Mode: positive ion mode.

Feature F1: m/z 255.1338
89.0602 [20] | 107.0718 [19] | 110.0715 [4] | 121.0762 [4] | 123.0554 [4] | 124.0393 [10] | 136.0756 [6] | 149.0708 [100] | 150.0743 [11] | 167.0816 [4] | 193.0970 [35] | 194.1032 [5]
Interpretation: Tentatively Cc1ccc(NC(=O)OCCOCCO)cc1N or a related isomer (C12H18N2O4, [M+H]+). Class: Benzene and substituted derivatives. (p = 0.51). RT = 80 s.
Peak formulas, by exact mass: m/z 89.0602 C4H9O2+ | m/z 121.0762 C7H9N2+ | m/z 124.0393 C6H6NO2+ | m/z 136.0756 C8H10NO+ | m/z 149.0708 C8H9N2O+ | m/z 167.0816 C8H11N2O2+ | m/z 193.0970 C10H13N2O2+
Ranked candidates for C12H18N2O4 [M+H]+: Cc1ccc(NC(=O)OCCOCCO)cc1N: 0.39 | Cc1ccc(N)cc1NC(=O)OCCOCCO: 0.21 | Cc1c(N)cccc1NC(=O)OCCOCCO: 0.15 | something else: 0.25

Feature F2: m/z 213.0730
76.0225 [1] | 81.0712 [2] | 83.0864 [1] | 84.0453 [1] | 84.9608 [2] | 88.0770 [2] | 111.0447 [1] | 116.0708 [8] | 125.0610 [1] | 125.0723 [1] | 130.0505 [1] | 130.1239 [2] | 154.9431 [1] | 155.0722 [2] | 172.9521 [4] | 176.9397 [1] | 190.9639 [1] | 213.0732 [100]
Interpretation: Ion formula probably C8H14NaO5+. This scan alone may not settle the call. RT = 81 s

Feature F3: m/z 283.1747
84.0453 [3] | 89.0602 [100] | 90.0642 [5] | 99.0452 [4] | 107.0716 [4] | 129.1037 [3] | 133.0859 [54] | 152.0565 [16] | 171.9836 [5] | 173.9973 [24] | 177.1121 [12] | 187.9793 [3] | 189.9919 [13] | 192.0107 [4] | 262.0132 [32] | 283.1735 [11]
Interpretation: [M+H]+ of C12H26O7; best candidate, uncertain: Hexaethylene glycol, OCCOCCOCCOCCOCCOCCO. Class: Organooxygen compounds. (p = 0.68). RT = 81 s.
Peak formulas, by exact mass: m/z 89.0602 C4H9O2+ | m/z 133.0859 C6H13O3+ | m/z 177.1121 C8H17O4+ | m/z 283.1735 precursor
Ranked candidates for C12H26O7 [M+H]+: Hexaethylene glycol, OCCOCCOCCOCCOCCOCCO: 0.68 | something else: 0.32

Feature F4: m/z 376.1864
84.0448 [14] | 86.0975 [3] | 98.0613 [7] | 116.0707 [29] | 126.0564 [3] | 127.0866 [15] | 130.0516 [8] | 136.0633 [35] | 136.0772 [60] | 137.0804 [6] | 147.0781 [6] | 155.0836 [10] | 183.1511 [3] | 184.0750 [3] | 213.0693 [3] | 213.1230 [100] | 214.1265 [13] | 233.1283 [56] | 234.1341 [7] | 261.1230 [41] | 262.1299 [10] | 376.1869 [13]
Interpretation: Tentatively Tyr-Pro-Pro, NC(Cc1ccc(O)cc1)C(=O)N1CCCC1C(=O)N1CCCC1C(=O)O or a related isomer (C19H25N3O5, [M+H]+). Class: Polypeptides. (p = 0.64). RT = 82 s.
Peak formulas, by exact mass: m/z 84.0448 C4H6NO+ | m/z 116.0707 C5H10NO2+ | m/z 127.0866 C6H11N2O+ | m/z 136.0633 C7H8N2O+• | m/z 213.1230 C10H17N2O3+ | m/z 233.1283 C13H17N2O2+ | m/z 261.1230 C14H17N2O3+ | m/z 376.1869 precursor
Ranked candidates for C19H25N3O5 [M+H]+: Tyr-Pro-Pro, NC(Cc1ccc(O)cc1)C(=O)N1CCCC1C(=O)N1CCCC1C(=O)O: 0.64 | something else: 0.36

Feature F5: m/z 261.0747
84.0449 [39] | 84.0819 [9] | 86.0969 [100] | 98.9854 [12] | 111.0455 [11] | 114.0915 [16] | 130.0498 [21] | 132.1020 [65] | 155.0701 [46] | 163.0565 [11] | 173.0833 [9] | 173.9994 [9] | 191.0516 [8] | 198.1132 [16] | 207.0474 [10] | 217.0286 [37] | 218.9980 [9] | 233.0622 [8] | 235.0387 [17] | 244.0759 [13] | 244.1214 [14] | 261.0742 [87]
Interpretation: Small ions: 132.1020 C6H14NO2+, 130.0498 C5H8NO3+, 114.0915 C6H12NO+, 86.0969 C5H12N+, 84.0449 C4H6NO+. RT = 82 s

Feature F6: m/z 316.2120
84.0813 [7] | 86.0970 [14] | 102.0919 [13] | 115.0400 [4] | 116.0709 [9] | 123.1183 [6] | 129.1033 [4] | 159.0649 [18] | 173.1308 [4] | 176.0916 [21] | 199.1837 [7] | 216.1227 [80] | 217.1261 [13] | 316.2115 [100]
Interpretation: [M+H]+ of C16H29NO5; best candidate, uncertain: COC(=O)CCC(=O)OCCN1C(C)(C)CC(O)CC1(C)C. (p = 0.62). RT = 83 s.
Peak formulas, by exact mass: m/z 84.0813 C5H10N+ | m/z 86.0970 C5H12N+ | m/z 102.0919 C5H12NO+ | m/z 115.0400 C5H7O3+ | m/z 116.0709 C5H10NO2+ | m/z 159.0649 C7H11O4+ | m/z 176.0916 C7H14NO4+ | m/z 216.1227 C10H18NO4+ | m/z 316.2115 precursor
Ranked candidates for C16H29NO5 [M+H]+: COC(=O)CCC(=O)OCCN1C(C)(C)CC(O)CC1(C)C: 0.62 | C=C(CC(=O)OC)OOCCN1C(C)(C)CC(O)CC1(C)C: 0.06 | COC(=O)CCC(=O)OCCN1C(C)(C)CCC(O)C1(C)C: 0.03 | something else: 0.29

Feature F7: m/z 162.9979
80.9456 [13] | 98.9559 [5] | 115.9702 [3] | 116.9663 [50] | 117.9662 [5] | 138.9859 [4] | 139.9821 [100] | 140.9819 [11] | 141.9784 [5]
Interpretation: Likely inorganic or metal-containing ion. (p = 0.80). RT = 83 s

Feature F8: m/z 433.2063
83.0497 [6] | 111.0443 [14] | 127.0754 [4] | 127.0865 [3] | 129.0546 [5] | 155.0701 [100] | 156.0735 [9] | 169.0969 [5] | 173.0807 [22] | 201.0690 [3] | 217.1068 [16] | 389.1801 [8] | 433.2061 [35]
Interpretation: [M+H]+ of C20H32O10; best candidate, uncertain: 1,4,7,14,17,20-hexaoxacyclohexacosane-8,13,21,26-tetrone, O=C1CCCCC(=O)OCCOCCOC(=O)CCCCC(=O)OCCOCCO1. Class: Carboxylic acids and derivatives. (p = 0.67). RT = 85 s.
Peak formulas, by exact mass: m/z 83.0497 C5H7O+ | m/z 111.0443 C6H7O2+ | m/z 127.0754 C7H11O2+ | m/z 129.0546 C6H9O3+ | m/z 173.0807 C8H13O4+ | m/z 217.1068 C10H17O5+ | m/z 389.1801 C18H29O9+ | m/z 433.2061 precursor
Ranked candidates for C20H32O10 [M+H]+: 1,4,7,14,17,20-hexaoxacyclohexacosane-8,13,21,26-tetrone, O=C1CCCCC(=O)OCCOCCOC(=O)CCCCC(=O)OCCOCCO1: 0.67 | something else: 0.33

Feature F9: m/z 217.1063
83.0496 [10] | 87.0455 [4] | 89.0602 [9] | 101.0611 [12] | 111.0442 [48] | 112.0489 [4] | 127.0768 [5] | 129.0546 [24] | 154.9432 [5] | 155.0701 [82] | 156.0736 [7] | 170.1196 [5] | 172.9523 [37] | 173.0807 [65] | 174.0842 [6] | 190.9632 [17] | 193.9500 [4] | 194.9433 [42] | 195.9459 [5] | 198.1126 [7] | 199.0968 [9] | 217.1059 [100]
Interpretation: Neutral losses: H2O to 199.0968. Ranked ion formulas (unconfirmed): C10H17O5+ (score 0.89, explains 48%). If right, neutral C10H16O5, [M+H]+. Under C10H17O5+: peaks explained: 199.0968 C10H15O4+, 173.0807 C8H13O4+, 129.0546 C6H9O3+, 111.0442 C6H7O2+, 89.0602 C4H9O2+, 83.0496 C5H7O+. RT = 85 s

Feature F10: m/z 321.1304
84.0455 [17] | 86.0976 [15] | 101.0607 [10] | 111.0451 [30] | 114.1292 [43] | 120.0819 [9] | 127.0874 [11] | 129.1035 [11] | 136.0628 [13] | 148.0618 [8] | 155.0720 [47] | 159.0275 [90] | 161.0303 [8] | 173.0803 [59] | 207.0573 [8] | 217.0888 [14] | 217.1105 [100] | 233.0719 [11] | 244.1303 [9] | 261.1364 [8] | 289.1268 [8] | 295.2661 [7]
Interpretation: Small ions: 148.0618 C6H6N5+, 127.0874 C6H11N2O+. RT = 86 s

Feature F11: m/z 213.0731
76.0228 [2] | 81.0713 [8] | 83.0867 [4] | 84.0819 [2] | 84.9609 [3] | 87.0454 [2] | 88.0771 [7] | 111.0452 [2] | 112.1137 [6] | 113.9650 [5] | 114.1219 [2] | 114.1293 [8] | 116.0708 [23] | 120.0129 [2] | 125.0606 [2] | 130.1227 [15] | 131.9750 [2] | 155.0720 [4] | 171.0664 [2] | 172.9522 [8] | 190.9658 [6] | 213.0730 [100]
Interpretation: Ion formula probably C8H14NaO5+. This scan alone may not settle the call. RT = 87 s

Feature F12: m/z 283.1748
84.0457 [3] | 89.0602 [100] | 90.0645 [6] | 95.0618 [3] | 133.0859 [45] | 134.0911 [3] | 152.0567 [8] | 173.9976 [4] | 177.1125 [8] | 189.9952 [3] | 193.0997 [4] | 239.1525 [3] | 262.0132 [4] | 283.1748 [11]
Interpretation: Likely Hexaethylene glycol, OCCOCCOCCOCCOCCOCCO (C12H26O7, [M+H]+). Class: Organooxygen compounds. (p = 0.85). RT = 87 s.
Peak formulas, by exact mass: m/z 89.0602 C4H9O2+ (piece *CCOCCO) | m/z 133.0859 C6H13O3+ (piece *CCOCCOCCO) | m/z 177.1125 C8H17O4+ (piece *CCOCCOCCOCCO) | m/z 283.1748 precursor
Ranked candidates for C12H26O7 [M+H]+: Hexaethylene glycol, OCCOCCOCCOCCOCCOCCO: 0.85 | something else: 0.15

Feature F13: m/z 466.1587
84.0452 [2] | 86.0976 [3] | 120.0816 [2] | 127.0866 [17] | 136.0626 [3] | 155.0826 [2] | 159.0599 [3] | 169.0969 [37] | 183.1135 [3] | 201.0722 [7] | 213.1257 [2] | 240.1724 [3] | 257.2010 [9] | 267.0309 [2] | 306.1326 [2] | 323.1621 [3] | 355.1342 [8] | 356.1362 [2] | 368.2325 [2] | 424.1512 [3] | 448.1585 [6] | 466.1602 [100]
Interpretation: Small ions: 127.0866 C6H11N2O+, 84.0452 C4H6NO+. RT = 87 s

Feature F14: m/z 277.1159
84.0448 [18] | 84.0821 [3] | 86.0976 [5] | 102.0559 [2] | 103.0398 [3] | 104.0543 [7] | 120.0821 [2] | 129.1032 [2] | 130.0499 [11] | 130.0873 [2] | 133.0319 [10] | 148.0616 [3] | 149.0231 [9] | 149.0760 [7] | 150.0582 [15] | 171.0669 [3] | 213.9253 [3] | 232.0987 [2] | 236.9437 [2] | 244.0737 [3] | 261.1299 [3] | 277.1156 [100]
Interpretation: Ion formula probably C12H18N2NaO4+. RT = 87 s

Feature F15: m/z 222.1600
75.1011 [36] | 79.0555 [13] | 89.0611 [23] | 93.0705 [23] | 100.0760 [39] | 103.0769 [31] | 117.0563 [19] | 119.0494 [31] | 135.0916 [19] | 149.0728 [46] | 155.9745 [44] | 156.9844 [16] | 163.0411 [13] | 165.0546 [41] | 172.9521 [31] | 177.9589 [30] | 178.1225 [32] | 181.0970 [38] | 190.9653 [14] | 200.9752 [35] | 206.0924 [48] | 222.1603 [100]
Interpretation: Likely formula C12H19N3O ([M+H]+, ion C12H20N3O+). Some main peaks are unassigned, so the spectrum may be mixed. RT = 88 s

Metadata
Organism or sample type: Homo sapiens
Mass spectrometer: Q Exactive
Study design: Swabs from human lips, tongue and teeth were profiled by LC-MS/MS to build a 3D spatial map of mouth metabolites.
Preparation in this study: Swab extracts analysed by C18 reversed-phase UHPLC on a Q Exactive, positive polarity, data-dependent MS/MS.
Run details: material: mouth swab; method: C18 RP-UHPLC, Q Exactive, positive mode
Dataset: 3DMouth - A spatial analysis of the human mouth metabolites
Keywords: Human, Swab, Mouth, Teeth
